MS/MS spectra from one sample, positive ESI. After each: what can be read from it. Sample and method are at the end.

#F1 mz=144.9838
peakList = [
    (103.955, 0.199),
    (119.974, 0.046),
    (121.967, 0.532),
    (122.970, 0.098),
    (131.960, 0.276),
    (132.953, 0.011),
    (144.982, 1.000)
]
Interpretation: Best ion formula, uncertain: C5H2N2NaS+. A better scan would help confirm this. Much of the strong signal is not assigned to this ion. Eluted at 452 s.

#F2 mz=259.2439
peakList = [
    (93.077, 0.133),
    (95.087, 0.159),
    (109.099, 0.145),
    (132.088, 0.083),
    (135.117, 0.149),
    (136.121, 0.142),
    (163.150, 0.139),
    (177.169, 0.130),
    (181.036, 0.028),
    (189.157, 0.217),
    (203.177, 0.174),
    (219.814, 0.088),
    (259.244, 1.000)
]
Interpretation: Composition C19H31+; not identified further. A better scan would help confirm this. Eluted at 437 s.

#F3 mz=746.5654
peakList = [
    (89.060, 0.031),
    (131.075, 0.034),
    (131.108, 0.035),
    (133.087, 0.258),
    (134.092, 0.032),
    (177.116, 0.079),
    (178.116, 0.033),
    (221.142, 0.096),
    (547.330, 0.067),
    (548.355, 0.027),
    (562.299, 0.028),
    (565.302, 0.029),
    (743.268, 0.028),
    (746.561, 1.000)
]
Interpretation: Best ion formula, uncertain: C37H80NO13+. Eluted at 410 s.
Peak formulas, by exact mass: m/z 746.561 C37H80NO13+ (precursor); m/z 547.330 C24H51O13+; m/z 133.087 C6H13O3+; m/z 131.108 C7H15O2+; m/z 89.060 C4H9O2+

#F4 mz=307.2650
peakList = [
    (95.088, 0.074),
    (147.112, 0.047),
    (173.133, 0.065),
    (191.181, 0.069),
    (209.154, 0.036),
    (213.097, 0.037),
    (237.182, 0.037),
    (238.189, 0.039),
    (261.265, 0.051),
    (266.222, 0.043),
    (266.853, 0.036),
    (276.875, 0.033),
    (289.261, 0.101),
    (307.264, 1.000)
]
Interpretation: Composition C20H35O2+; not identified further. A better scan would help confirm this. Eluted at 456 s.

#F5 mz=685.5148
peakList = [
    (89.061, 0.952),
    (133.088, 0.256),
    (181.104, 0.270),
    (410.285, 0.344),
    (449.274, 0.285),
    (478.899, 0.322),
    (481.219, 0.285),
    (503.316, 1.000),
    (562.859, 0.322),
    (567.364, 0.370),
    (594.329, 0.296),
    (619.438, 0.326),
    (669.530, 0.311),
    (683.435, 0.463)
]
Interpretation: Best ion formula, uncertain: C35H73O12+. A better scan would help confirm this. Much of the strong signal is not assigned to this ion. Eluted at 414 s.

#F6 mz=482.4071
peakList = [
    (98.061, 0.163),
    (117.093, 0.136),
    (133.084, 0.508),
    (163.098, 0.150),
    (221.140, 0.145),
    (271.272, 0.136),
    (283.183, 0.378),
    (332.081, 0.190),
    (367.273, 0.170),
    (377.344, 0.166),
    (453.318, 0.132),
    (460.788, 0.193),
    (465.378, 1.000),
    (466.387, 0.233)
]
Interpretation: Composition C25H56NO7+; not identified further. A better scan would help confirm this. Eluted at 423 s.

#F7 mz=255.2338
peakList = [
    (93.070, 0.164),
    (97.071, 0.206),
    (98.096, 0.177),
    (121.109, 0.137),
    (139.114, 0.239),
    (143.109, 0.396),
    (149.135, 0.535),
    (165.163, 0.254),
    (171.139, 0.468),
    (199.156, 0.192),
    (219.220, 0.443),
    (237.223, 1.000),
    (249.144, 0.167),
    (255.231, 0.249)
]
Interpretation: Best ion formula, uncertain: C16H31O2+. Much of the strong signal is not assigned to this ion. Eluted at 433 s.

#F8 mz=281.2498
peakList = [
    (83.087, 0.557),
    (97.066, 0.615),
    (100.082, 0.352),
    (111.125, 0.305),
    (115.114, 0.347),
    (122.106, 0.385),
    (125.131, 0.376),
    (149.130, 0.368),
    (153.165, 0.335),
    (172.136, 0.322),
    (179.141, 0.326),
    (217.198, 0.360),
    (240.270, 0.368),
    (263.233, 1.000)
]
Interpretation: Best ion formula, uncertain: C18H33O2+. A better scan would help confirm this. Much of the strong signal is not assigned to this ion. Eluted at 443 s.

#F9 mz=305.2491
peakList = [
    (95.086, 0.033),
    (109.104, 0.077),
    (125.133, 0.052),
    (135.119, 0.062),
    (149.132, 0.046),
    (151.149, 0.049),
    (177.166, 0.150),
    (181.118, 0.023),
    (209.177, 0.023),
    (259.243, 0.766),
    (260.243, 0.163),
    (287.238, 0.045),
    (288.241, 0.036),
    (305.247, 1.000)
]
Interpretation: Composition C20H33O2+; not identified further. A better scan would help confirm this. Eluted at 440 s.
Peak formulas, by exact mass: m/z 305.247 C20H33O2+ (precursor); m/z 287.238 C20H31O+ (loss of H2O); m/z 259.243 C19H31+ (loss of CH2O2); m/z 151.149 C11H19+; m/z 149.132 C11H17+; m/z 125.133 C9H17+; m/z 95.086 C7H11+
Chance of each structure for C20H32O2 [M+H]+: Dihydroisopimaric acid, CCC1(C)CCC2C(=CCC3C(C)(C(=O)O)CCCC23C)C1 (0.18); 8(14)-Abietenic acid, CC(C)C1C=C2CCC3C(C)(C(=O)O)CCCC3(C)C2CC1 (0.04); other (0.78)

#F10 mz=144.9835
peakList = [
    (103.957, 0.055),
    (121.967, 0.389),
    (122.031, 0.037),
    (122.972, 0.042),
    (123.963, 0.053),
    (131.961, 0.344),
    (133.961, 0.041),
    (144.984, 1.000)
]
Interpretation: Best ion formula, uncertain: C5H2N2NaS+. A better scan would help confirm this. Eluted at 454 s.

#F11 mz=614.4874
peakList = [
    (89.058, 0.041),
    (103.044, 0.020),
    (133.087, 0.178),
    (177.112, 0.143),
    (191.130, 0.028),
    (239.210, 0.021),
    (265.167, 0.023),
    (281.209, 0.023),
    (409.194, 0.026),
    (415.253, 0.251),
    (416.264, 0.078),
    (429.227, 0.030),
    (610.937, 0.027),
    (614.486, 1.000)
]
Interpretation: Best ion formula, uncertain: C31H68NO10+. Another ion of the same compound would help confirm this. Eluted at 414 s.
Peak formulas, by exact mass: m/z 614.486 C31H68NO10+ (precursor); m/z 415.253 C18H39O10+; m/z 281.209 C17H29O3+; m/z 177.112 C8H17O4+; m/z 133.087 C6H13O3+; m/z 89.058 C4H9O2+

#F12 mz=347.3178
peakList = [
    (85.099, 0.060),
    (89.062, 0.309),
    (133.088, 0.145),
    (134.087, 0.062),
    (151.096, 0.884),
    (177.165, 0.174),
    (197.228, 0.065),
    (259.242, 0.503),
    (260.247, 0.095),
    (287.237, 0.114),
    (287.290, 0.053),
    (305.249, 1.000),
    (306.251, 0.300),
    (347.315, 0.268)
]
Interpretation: Ion C20H43O4+, likely [M+H]+ of C20H42O4; structure open. Eluted at 446 s.

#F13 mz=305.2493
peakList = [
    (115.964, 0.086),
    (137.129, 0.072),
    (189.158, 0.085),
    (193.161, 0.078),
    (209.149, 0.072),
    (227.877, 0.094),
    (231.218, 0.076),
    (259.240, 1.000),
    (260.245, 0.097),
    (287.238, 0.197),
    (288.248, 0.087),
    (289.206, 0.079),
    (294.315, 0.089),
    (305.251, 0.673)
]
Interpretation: Precursor loses H2O to 287.238. Tentative formulas, best first: C20H33O2+ (47% of fragment height). The first would be C20H32O2 as [M+H]+. Assuming C20H33O2+: fragment formulas: 287.238 C20H31O+, 259.240 C19H31+, 193.161 C13H21O+. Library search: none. Eluted at 437 s.

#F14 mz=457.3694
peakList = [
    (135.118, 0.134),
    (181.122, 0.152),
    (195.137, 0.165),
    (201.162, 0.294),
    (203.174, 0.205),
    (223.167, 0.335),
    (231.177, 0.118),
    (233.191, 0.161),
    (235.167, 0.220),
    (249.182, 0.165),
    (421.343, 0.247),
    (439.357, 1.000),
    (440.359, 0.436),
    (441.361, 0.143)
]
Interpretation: Precursor loses H2O to 439.357. Tentative formulas, best first: C30H49O3+ (80% of fragment height). Assuming C30H49O3+: fragment formulas: 439.357 C30H47O2+, 421.343 C30H45O+, 249.182 C16H25O2+, 235.167 C15H23O2+, 233.191 C16H25O+, 223.167 C14H23O2+, 201.162 C15H21+, 195.137 C12H19O2+, 181.122 C11H17O2+, 135.118 C10H15+. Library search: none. Eluted at 437 s.

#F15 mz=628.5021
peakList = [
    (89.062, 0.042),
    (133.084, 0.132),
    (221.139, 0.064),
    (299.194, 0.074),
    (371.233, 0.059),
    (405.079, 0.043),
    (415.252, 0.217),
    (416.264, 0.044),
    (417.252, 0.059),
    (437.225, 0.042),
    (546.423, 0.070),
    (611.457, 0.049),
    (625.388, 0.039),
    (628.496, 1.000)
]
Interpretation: Best ion formula, uncertain: C32H70NO10+. Eluted at 434 s.

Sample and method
Instrument: maXis
Preparation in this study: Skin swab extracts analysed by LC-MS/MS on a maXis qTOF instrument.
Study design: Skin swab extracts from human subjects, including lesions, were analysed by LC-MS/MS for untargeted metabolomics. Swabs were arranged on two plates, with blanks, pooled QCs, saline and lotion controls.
Sample metadata: run type: pooled QC
Title: skin swabs
Accession: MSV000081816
